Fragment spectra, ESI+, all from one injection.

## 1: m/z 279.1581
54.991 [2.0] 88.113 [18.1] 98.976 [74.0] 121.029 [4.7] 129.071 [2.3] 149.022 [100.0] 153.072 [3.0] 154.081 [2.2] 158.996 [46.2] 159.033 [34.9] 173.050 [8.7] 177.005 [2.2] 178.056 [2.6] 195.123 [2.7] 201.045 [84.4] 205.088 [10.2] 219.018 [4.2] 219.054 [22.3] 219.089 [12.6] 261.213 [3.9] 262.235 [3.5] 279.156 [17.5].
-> Reads as calcium adduct ion (CaC10H27N2O4+). Observed at 465 s.

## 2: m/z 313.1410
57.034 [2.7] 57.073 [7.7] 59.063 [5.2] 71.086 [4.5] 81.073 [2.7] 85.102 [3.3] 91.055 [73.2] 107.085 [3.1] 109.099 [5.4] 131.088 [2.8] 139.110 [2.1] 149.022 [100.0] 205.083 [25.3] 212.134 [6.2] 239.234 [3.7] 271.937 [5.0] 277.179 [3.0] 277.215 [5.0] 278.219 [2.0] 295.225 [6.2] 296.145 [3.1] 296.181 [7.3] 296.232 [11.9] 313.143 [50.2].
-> Ion formula probably C19H21O4+. This spectrum alone may not be enough to confirm it. Observed at 468 s.

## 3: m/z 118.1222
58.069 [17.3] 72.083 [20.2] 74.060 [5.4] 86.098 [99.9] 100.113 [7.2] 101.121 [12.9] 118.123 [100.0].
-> Ion formula probably C6H16NO+. This spectrum alone may not be enough to confirm it. Much of the strong signal is not assigned to this ion. Observed at 470 s.

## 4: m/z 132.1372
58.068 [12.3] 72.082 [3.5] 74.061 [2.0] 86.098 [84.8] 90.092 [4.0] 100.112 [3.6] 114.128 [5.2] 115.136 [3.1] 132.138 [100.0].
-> Ion formula probably C7H18NO+. A better scan would help confirm this. Observed at 465 s.

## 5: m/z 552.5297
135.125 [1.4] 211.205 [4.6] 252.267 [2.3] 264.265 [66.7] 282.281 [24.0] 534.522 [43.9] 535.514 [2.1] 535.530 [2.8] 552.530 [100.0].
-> Neutral losses: H2O to 534.522. Composition C35H70NO3+; not identified further. Likely class: Sphingolipids. Observed at 466 s.

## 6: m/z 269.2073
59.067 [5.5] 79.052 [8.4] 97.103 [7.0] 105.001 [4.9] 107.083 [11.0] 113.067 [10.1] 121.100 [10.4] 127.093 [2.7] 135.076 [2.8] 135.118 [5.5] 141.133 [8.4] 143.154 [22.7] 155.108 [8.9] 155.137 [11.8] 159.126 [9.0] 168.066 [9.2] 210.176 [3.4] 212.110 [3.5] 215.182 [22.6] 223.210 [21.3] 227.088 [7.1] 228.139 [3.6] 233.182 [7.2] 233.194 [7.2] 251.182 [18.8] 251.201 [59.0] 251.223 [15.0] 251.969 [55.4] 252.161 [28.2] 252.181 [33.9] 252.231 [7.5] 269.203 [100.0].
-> Neutral losses: NH3 to 252.181. No formula scored well. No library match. Observed at 467 s.

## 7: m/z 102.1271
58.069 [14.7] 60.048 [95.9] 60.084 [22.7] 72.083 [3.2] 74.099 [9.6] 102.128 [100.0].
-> Ion formula probably C6H16N+. Much of the strong signal is not assigned to this ion. Observed at 465 s.

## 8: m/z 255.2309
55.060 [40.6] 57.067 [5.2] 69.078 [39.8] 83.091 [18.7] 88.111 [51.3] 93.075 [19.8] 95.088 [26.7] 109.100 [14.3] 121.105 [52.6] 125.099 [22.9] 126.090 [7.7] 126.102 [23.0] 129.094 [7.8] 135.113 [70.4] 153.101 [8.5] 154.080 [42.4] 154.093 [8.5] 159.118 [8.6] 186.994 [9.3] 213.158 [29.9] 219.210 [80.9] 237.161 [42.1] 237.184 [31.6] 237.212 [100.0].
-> Neutral losses: 2 H2O to 219.210. C16H31O2+; most likely C16H30O2 as [M+H]+. No structure assigned. Observed at 475 s.

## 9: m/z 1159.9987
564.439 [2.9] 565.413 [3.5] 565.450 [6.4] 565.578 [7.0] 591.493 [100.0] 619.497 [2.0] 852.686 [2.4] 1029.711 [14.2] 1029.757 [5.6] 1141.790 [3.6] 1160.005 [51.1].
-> Ion formula probably C70H136NaO10+. This ion alone may not settle the call. Observed at 474 s.

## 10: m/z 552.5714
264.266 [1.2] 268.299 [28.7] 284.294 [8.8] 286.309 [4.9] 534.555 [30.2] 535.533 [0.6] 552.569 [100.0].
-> Main product ions: 286.309 C18H40NO+, 284.294 C18H38NO+, 268.299 C18H38N+. C36H74NO2+; most likely C36H73NO2 as [M+H]+. No structure assigned. Observed at 476 s.
Candidates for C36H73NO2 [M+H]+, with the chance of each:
  N-[(2S,3R)-3-hydroxyoctadecan-2-yl]octadecanamide, CCCCCCCCCCCCCCCCCC(=O)NC(C)C(O)CCCCCCCCCCCCCCC (30%)
  N-(12-hydroxyoctadecyl)octadecanamide, CCCCCCCCCCCCCCCCCC(=O)NCCCCCCCCCCCC(O)CCCCCC (4%)
  other (66%)

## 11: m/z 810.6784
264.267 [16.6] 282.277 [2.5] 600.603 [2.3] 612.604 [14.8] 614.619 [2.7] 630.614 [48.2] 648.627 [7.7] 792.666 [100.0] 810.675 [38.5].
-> Neutral losses: H2O to 792.666, C6H12O6 to 630.614. Main product ions: 792.666 C48H90NO7+, 630.614 C42H80NO2+. A weak lead: HexCer 42:2;O2, C48H91NO8, [M+H]+. Observed at 471 s.

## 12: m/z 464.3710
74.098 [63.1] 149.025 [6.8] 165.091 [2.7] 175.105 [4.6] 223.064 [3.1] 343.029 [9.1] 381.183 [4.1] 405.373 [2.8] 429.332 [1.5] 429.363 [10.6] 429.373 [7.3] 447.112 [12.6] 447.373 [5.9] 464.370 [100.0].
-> Ion formula probably C28H50NO4+. A better scan would help confirm this. Observed at 468 s.

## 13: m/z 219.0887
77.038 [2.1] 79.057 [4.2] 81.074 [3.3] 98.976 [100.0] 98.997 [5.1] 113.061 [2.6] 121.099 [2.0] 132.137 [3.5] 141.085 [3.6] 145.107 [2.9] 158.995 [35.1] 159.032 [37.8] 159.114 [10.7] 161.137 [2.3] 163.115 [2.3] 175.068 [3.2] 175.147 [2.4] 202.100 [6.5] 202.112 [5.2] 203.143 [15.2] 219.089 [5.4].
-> Reads as metal adduct ion. Observed at 467 s.

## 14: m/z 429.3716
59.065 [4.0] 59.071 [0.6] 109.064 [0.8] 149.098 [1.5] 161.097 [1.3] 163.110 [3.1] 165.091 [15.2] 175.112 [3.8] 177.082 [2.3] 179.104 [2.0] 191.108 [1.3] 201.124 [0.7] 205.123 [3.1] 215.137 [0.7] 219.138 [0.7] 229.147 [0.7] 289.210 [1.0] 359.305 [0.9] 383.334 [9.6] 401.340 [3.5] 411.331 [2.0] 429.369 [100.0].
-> Neutral losses: C2H4 to 401.340. Main product ions: 175.112 C12H15O+, 165.091 C10H13O2+. Ion formula probably C29H49O2+. Observed at 468 s.

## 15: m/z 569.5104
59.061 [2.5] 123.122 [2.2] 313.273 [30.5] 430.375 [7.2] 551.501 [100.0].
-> Neutral losses: H2O to 551.501. Fragments: 551.501 C35H67O4+, 313.273 C19H37O3+. Ion formula probably C35H69O5+. Observed at 472 s.

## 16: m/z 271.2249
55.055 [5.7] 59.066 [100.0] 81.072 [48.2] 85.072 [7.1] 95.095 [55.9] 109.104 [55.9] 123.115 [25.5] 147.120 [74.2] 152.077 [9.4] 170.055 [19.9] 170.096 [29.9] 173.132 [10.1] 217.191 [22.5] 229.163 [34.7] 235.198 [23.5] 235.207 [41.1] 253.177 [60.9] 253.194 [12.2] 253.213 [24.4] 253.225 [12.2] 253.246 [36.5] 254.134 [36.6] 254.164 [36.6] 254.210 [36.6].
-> Neutral losses: H2O to 253.213. By mass alone: 55.055 C4H7+. No formula scored well. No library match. Observed at 467 s.

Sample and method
Source: Homo sapiens
Sample: genotype: ACADM knockdown (shACADM6); strain: GSC 8-11; material: cultured cells
Dataset: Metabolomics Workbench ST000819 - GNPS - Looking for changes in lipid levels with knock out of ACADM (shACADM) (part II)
